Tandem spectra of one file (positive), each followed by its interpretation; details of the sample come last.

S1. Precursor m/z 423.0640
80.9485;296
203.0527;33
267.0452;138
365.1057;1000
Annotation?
Likely metal adduct ion. (p = 0.55). Eluted at 19 s.

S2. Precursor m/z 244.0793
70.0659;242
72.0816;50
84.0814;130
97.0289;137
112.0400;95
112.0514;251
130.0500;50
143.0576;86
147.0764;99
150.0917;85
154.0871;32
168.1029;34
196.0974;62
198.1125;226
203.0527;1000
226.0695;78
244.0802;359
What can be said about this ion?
Best ion formula, uncertain: C8H15NNaO6+. (p = 0.66). Eluted at 21 s.
Structure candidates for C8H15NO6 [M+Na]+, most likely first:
  N-acetylglucosamine, CC(=O)NC1C(O)OC(CO)C(O)C1O (0.10)
  other (0.90)
Peak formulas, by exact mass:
  70.0659 = C4H8N+
  72.0816 = C4H10N+
  84.0814 = C5H10N+
  97.0289 = C5H5O2+
  112.0400 = C5H6NO2+
  130.0500 = C5H8NO3+
  203.0527 = C6H12NaO6+ (loss of C2H3N)
  226.0695 = C8H13NNaO5+ (loss of H2O)
  244.0802 = C8H15NNaO6+ (precursor)

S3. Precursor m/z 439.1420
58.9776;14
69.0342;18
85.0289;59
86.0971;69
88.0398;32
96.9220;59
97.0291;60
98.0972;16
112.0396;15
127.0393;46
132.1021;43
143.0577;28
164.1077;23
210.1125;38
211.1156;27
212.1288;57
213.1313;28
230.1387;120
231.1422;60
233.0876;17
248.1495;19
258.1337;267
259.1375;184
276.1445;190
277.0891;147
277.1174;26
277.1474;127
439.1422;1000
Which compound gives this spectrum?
Losses from the precursor: C6H10O5 to 277.0891. Small ions: 164.1077 C10H14NO+, 132.1021 C6H14NO2+, 127.0393 C6H7O3+, 112.0396 C5H6NO2+, 98.0972 C6H12N+, 97.0291 C5H5O2+, 88.0398 C3H6NO2+, 86.0971 C5H12N+, 85.0289 C4H5O2+, 69.0342 C4H5O+. Commonly read as 86.0971 (leucine or isoleucine immonium), though other structures fit. Eluted at 22 s.

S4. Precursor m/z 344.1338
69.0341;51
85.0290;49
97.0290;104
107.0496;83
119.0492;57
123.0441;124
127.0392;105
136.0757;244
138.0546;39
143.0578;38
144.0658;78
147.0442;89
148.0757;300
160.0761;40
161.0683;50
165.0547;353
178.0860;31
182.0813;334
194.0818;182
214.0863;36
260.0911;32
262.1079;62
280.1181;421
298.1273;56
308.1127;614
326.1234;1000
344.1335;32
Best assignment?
[M+H]+ of C15H21NO8; probably N-Fructosyl tyrosine, O=C(O)C(Cc1ccc(O)cc1)NCC1(O)OC(CO)C(O)C1O or a near isomer. Likely class: Carboxylic acids and derivatives. (p = 0.87). Eluted at 26 s.
Structure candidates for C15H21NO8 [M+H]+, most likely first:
  N-Fructosyl tyrosine, O=C(O)C(Cc1ccc(O)cc1)NCC1(O)OC(CO)C(O)C1O (0.27)
  N-(1-deoxy-fructopyranos-1-yl)-tyrosine betaine, O=C(O)C(Cc1ccc(O)cc1)NCC1(O)OCC(O)C(O)C1O (0.15)
  O=C(O)C(Cc1ccc(O)cc1)NCC(=O)C(O)C(O)C(O)CO (0.03)
  other (0.55)
Peak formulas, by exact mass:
  69.0341 = C4H5O+
  85.0290 = C4H5O2+
  97.0290 = C5H5O2+
  107.0496 = C7H7O+
  119.0492 = C8H7O+
  123.0441 = C7H7O2+
  127.0392 = C6H7O3+
  136.0757 = C8H10NO+
  144.0658 = C6H10NO3+
  147.0442 = C9H7O2+
  148.0757 = C9H10NO+
  160.0761 = C10H10NO+
  165.0547 = C9H9O3+
  182.0813 = C9H12NO3+
  194.0818 = C10H12NO3+
  262.1079 = C14H16NO4+ (loss of CH6O4)
  280.1181 = C14H18NO5+ (loss of CH2O2 + H2O)
  308.1127 = C15H18NO6+ (loss of 2 H2O)
  326.1234 = C15H20NO7+ (loss of H2O)
  344.1335 = C15H22NO8+ (precursor)

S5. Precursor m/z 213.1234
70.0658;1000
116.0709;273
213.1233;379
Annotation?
[M+H]+ of C10H16N2O3; a weak lead is Pro-Pro, O=C(O)C1CCCN1C(=O)C1CCCN1 or something close to it. (p = 0.68). Eluted at 25 s.
Structure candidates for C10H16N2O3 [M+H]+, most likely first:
  Pro-Pro, O=C(O)C1CCCN1C(=O)C1CCCN1 (0.68)
  other (0.32)
Peak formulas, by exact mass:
  70.0658 = C4H8N+
  116.0709 = C5H10NO2+ (loss of C5H7NO)
  213.1233 = C10H17N2O3+ (precursor)

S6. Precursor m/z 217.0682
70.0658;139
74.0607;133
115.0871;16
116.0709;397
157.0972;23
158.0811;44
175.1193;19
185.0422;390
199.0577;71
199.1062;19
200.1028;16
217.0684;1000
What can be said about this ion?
Losses from the precursor: H2O to 199.0577, CH4O to 185.0422. Eluted at 20 s.

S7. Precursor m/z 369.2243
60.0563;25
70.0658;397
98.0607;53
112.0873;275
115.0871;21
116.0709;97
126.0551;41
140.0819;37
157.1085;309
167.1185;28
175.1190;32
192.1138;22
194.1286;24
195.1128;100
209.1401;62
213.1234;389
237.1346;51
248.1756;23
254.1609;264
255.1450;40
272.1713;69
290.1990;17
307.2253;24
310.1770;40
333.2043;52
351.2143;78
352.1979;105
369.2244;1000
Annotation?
[M+H]+ of C16H28N6O4; probably H-arg-pro-pro-oh sulfate salt, NC(N)=NCCCC(N)C(=O)N1CCCC1C(=O)N1CCCC1C(=O)O or a near isomer. (p = 0.76). Eluted at 22 s.
Structure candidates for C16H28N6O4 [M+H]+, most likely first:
  H-arg-pro-pro-oh sulfate salt, NC(N)=NCCCC(N)C(=O)N1CCCC1C(=O)N1CCCC1C(=O)O (0.76)
  other (0.24)
Peak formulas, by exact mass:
  70.0658 = C4H8N+
  98.0607 = C5H8NO+
  112.0873 = C5H10N3+
  115.0871 = C5H11N2O+
  116.0709 = C5H10NO2+
  126.0551 = C6H8NO2+
  140.0819 = C6H10N3O+
  157.1085 = C6H13N4O+
  167.1185 = C9H15N2O+
  175.1190 = C6H15N4O2+
  192.1138 = C10H14N3O+
  194.1286 = C10H16N3O+
  195.1128 = C10H15N2O2+
  209.1401 = C10H17N4O+
  213.1234 = C10H17N2O3+
  237.1346 = C11H17N4O2+
  248.1756 = C14H22N3O+
  254.1609 = C11H20N5O2+
  255.1450 = C11H19N4O3+
  272.1713 = C11H22N5O3+ (loss of C5H7NO)
  290.1990 = C15H24N5O+ (loss of CH5NO3)
  307.2253 = C15H27N6O+ (loss of CH2O3)
  310.1770 = C15H24N3O4+ (loss of CH5N3)
  333.2043 = C16H25N6O2+ (loss of 2 H2O)
  351.2143 = C16H27N6O3+ (loss of H2O)
  352.1979 = C16H26N5O4+ (loss of NH3)
  369.2244 = C16H29N6O4+ (precursor)

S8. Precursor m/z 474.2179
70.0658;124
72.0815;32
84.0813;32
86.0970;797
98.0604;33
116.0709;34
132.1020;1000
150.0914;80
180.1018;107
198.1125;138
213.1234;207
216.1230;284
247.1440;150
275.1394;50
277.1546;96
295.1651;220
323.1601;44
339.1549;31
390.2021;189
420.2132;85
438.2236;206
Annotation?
Best ion formula, uncertain: C18H36NO13+. Another ion of the same compound would help confirm this. (p = 0.82). Eluted at 24 s.
Peak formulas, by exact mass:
  70.0658 = C4H8N+
  86.0970 = C5H12N+
  132.1020 = C6H14NO2+
  150.0914 = C9H12NO+
  180.1018 = C10H14NO2+
  198.1125 = C10H16NO3+
  216.1230 = C10H18NO4+

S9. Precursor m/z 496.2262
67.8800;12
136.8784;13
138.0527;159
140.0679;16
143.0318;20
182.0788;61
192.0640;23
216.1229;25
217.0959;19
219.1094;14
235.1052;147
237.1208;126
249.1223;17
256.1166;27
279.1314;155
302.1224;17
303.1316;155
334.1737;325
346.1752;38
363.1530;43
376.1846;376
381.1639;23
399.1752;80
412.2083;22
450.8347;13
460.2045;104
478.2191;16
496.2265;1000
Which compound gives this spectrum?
Best ion formula, uncertain: C21H35N3NaO9+. (p = 0.78). Eluted at 31 s.
Peak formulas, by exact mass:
  138.0527 = C5H9NNaO2+
  140.0679 = C5H11NNaO2+
  143.0318 = C4H8NaO4+
  182.0788 = C7H13NNaO3+
  192.0640 = C8H11NNaO3+
  216.1229 = C10H18NO4+
  217.0959 = C10H14N2NaO2+
  235.1052 = C10H16N2NaO3+
  237.1208 = C10H18N2NaO3+
  249.1223 = C11H18N2NaO3+
  256.1166 = C10H19NNaO5+
  279.1314 = C12H20N2NaO4+
  302.1224 = C11H21NNaO7+
  303.1316 = C14H20N2NaO4+
  334.1737 = C15H25N3NaO4+
  363.1530 = C16H24N2NaO6+
  376.1846 = C17H27N3NaO5+
  381.1639 = C16H26N2NaO7+
  412.2083 = C19H30N3O7+ (loss of C2H5NaO2)
  496.2265 = C21H35N3NaO9+ (precursor)

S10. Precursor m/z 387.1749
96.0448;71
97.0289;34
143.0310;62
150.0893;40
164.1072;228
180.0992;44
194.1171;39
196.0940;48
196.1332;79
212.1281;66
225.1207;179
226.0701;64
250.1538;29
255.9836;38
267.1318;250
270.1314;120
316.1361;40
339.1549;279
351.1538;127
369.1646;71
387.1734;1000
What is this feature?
Losses from the precursor: H2O to 369.1646, 2 H2O to 351.1538. Small ions: 164.1072 C10H14NO+, 97.0289 C5H5O2+, 96.0448 C5H6NO+. Eluted at 27 s.

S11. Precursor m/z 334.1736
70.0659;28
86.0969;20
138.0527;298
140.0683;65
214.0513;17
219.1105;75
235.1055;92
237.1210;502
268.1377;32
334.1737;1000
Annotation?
[M+Na]+ of C15H25N3O4; probably Val-pro-pro, CC(C)C(N)C(=O)N1CCCC1C(=O)N1CCCC1C(=O)O or a near isomer. Likely class: Polypeptides. (p = 0.74). Eluted at 24 s.
Structure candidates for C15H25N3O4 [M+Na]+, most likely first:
  Val-pro-pro, CC(C)C(N)C(=O)N1CCCC1C(=O)N1CCCC1C(=O)O (0.74)
  other (0.26)
Peak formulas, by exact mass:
  70.0659 = C4H8N+
  86.0969 = C5H12N+
  138.0527 = C5H9NNaO2+
  140.0683 = C5H11NNaO2+
  219.1105 = C10H16N2NaO2+
  235.1055 = C10H16N2NaO3+ (loss of C5H9NO)
  237.1210 = C10H18N2NaO3+ (loss of C5H7NO)
  334.1737 = C15H25N3NaO4+ (precursor)

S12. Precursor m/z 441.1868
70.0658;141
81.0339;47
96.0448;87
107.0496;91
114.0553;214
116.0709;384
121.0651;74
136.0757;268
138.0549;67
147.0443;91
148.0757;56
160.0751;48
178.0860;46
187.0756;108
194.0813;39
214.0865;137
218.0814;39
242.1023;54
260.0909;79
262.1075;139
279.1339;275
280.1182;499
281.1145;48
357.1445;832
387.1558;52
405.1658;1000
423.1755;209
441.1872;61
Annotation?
Ion C20H29N2O9+, likely [M+H]+ of C20H28N2O9; structure open. (p = 0.81). Eluted at 32 s.
Structure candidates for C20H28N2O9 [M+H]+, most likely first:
  O=C(CNC(Cc1ccc(O)cc1)C(=O)N1CCCC1C(=O)O)C(O)C(O)C(O)CO (in silico) (0.09)
  O=C(O)C1CCCN1C(=O)C(Cc1ccc(O)cc1)NCC1(O)OC(CO)C(O)C1O (in silico) (0.05)
  other (0.86)
Peak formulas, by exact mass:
  70.0658 = C4H8N+
  81.0339 = C5H5O+
  96.0448 = C5H6NO+
  107.0496 = C7H7O+
  114.0553 = C5H8NO2+
  116.0709 = C5H10NO2+
  121.0651 = C8H9O+
  136.0757 = C8H10NO+
  138.0549 = C7H8NO2+
  147.0443 = C9H7O2+
  148.0757 = C9H10NO+
  160.0751 = C10H10NO+
  178.0860 = C10H12NO2+
  187.0756 = C12H11O2+
  214.0865 = C13H12NO2+
  242.1023 = C11H16NO5+
  262.1075 = C14H16NO4+
  279.1339 = C14H19N2O4+
  280.1182 = C14H18NO5+
  281.1145 = C13H17N2O5+
  357.1445 = C19H21N2O5+ (loss of CH8O4)
  387.1558 = C20H23N2O6+ (loss of 3 H2O)
  405.1658 = C20H25N2O7+ (loss of 2 H2O)
  423.1755 = C20H27N2O8+ (loss of H2O)
  441.1872 = C20H29N2O9+ (precursor)

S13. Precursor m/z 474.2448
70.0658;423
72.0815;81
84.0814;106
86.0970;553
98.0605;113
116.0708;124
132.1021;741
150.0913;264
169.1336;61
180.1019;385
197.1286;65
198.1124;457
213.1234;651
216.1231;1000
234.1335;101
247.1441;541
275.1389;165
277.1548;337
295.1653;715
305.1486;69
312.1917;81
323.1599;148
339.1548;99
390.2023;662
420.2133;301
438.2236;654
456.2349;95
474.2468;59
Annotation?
Ion C21H36N3O9+, likely [M+H]+ of C21H35N3O9; structure open. (p = 0.85). Eluted at 26 s.
Structure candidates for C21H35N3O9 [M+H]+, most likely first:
  CC(C)C(NCC(=O)C(O)C(O)C(O)CO)C(=O)N1CCCC1C(=O)N1CCCC1C(=O)O (in silico) (0.21)
  other (0.79)
Peak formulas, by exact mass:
  70.0658 = C4H8N+
  72.0815 = C4H10N+
  84.0814 = C5H10N+
  86.0970 = C5H12N+
  98.0605 = C5H8NO+
  116.0708 = C5H10NO2+
  132.1021 = C6H14NO2+
  150.0913 = C9H12NO+
  169.1336 = C9H17N2O+
  180.1019 = C10H14NO2+
  197.1286 = C10H17N2O2+
  198.1124 = C10H16NO3+
  213.1234 = C10H17N2O3+
  216.1231 = C10H18NO4+
  234.1335 = C10H20NO5+
  247.1441 = C14H19N2O2+
  277.1548 = C15H21N2O3+
  295.1653 = C15H23N2O4+
  312.1917 = C15H26N3O4+
  323.1599 = C16H23N2O5+
  339.1548 = C16H23N2O6+
  390.2023 = C20H28N3O5+ (loss of CH8O4)
  420.2133 = C21H30N3O6+ (loss of 3 H2O)
  438.2236 = C21H32N3O7+ (loss of 2 H2O)
  456.2349 = C21H34N3O8+ (loss of H2O)
  474.2468 = C21H36N3O9+ (precursor)

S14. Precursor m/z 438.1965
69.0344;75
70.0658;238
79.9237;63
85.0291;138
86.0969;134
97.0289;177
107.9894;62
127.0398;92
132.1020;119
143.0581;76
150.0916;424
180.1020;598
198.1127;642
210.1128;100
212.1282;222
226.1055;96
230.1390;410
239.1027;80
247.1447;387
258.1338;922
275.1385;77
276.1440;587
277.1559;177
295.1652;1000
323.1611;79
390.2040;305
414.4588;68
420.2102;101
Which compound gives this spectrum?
Best ion formula, uncertain: C18H32NO11+. (p = 0.54). Eluted at 29 s.
Structure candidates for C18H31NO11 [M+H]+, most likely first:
  COC(=O)C1CC(OCCN)C(OC2OC(CO)C(O)C(O)C2O)CC1C(=O)OC (0.10)
  other (0.90)
Peak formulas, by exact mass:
  69.0344 = C4H5O+
  70.0658 = C4H8N+
  85.0291 = C4H5O2+
  86.0969 = C5H12N+
  97.0289 = C5H5O2+
  127.0398 = C6H7O3+
  132.1020 = C6H14NO2+
  150.0916 = C9H12NO+
  180.1020 = C10H14NO2+
  198.1127 = C10H16NO3+
  210.1128 = C11H16NO3+
  212.1282 = C11H18NO3+
  230.1390 = C11H20NO4+
  258.1338 = C12H20NO5+
  276.1440 = C12H22NO6+

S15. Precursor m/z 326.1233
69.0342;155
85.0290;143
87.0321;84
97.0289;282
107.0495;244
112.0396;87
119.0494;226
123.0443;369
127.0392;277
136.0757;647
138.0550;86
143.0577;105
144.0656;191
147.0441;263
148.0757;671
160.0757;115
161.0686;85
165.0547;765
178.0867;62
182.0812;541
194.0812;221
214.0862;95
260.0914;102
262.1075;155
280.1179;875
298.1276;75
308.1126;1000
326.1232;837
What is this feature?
[M+H-H2O]+ of C15H21NO8; probably N-Fructosyl tyrosine, O=C(O)C(Cc1ccc(O)cc1)NCC1(O)OC(CO)C(O)C1O or a near isomer. (p = 0.72). Eluted at 22 s.
Structure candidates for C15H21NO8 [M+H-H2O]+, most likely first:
  N-Fructosyl tyrosine, O=C(O)C(Cc1ccc(O)cc1)NCC1(O)OC(CO)C(O)C1O (0.25)
  N-(1-deoxy-fructopyranos-1-yl)-tyrosine betaine, O=C(O)C(Cc1ccc(O)cc1)NCC1(O)OCC(O)C(O)C1O (0.12)
  O=C(O)C(Cc1ccc(O)cc1)NCC(=O)C(O)C(O)C(O)CO (0.08)
  O=C(O)C(Cc1ccc(O)cc1)NC1(CO)OC(CO)C(O)C1O (0.07)
  other (0.48)
Peak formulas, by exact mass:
  69.0342 = C4H5O+
  85.0290 = C4H5O2+
  97.0289 = C5H5O2+
  107.0495 = C7H7O+
  112.0396 = C5H6NO2+
  119.0494 = C8H7O+
  123.0443 = C7H7O2+
  127.0392 = C6H7O3+
  136.0757 = C8H10NO+
  138.0550 = C7H8NO2+
  144.0656 = C6H10NO3+
  147.0441 = C9H7O2+
  148.0757 = C9H10NO+
  160.0757 = C10H10NO+
  165.0547 = C9H9O3+
  178.0867 = C10H12NO2+
  182.0812 = C9H12NO3+
  194.0812 = C10H12NO3+
  214.0862 = C13H12NO2+
  260.0914 = C14H14NO4+ (loss of CH6O3)
  262.1075 = C14H16NO4+ (loss of CH2O2 + H2O)
  280.1179 = C14H18NO5+ (loss of CH2O2)
  308.1126 = C15H18NO6+ (loss of H2O)
  326.1232 = C15H20NO7+ (precursor)

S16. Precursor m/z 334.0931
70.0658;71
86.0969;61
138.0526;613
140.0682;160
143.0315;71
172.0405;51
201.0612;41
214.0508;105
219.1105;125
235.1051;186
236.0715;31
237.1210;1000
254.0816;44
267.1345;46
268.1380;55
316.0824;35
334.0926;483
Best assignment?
Candidate ion formulas, none certain: C11H21NNaO7S+ 0.56. If right, neutral C11H21NO7S, [M+Na]+. Under C11H21NNaO7S+: main product ions: 254.0816 C10H17NNaO3S+, 214.0508 C7H13NNaO3S+, 143.0315 C4H8NaO4+, 140.0682 C5H11NNaO2+, 138.0526 C5H9NNaO2+, 86.0969 C5H12N+, 70.0658 C4H8N+. Eluted at 23 s.

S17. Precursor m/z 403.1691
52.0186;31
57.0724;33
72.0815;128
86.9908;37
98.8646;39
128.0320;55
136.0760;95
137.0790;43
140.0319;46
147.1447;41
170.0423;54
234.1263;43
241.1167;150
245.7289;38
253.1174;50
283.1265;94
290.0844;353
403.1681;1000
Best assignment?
Ion C15H28N2NaO9+, likely [M+Na]+ of C15H28N2O9; structure open. Another ion of the same compound would help confirm this. (p = 0.75). Eluted at 33 s.
Peak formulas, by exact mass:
  52.0186 = C3H2N+
  72.0815 = C4H10N+
  128.0320 = C3H7NNaO3+
  136.0760 = C8H10NO+
  140.0319 = C4H7NNaO3+
  170.0423 = C5H9NNaO4+
  234.1263 = C14H18O3+•
  241.1167 = C9H18N2NaO4+
  253.1174 = C10H18N2NaO4+
  283.1265 = C11H20N2NaO5+
  290.0844 = C9H17NNaO8+
  403.1681 = C15H28N2NaO9+ (precursor)

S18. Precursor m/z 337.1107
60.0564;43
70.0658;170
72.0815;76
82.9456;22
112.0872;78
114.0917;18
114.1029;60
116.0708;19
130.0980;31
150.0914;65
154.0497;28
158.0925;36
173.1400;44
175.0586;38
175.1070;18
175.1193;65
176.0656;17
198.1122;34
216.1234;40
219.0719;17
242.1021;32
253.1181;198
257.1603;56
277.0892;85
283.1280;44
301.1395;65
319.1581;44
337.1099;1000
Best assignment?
Losses from the precursor: C2H4O2 to 277.0892, C6H10O5 to 175.0586. Small ions: 158.0925 C6H12N3O2+, 116.0708 C5H10NO2+, 114.1029 C5H12N3+, 114.0917 C6H12NO+, 112.0872 C5H10N3+, 72.0815 C4H10N+, 70.0658 C4H8N+. Commonly read as 70.0658 (proline immonium), though other structures fit. Eluted at 21 s.

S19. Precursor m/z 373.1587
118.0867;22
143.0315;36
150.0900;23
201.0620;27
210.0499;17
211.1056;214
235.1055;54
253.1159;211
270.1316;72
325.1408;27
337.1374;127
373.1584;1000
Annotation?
Best ion formula, uncertain: C14H26N2NaO8+. (p = 0.50). Eluted at 27 s.
Peak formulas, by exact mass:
  118.0867 = C5H12NO2+
  143.0315 = C4H8NaO4+
  150.0900 = C7H13NNaO+
  211.1056 = C8H16N2NaO3+
  235.1055 = C10H16N2NaO3+
  253.1159 = C10H18N2NaO4+
  270.1316 = C11H21NNaO5+
  373.1584 = C14H26N2NaO8+ (precursor)

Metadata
Organism listed for the study: Homo sapiens
Instrument: Q Exactive
Method: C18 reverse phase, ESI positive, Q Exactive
Extract: methanol-water (1:1)
Title: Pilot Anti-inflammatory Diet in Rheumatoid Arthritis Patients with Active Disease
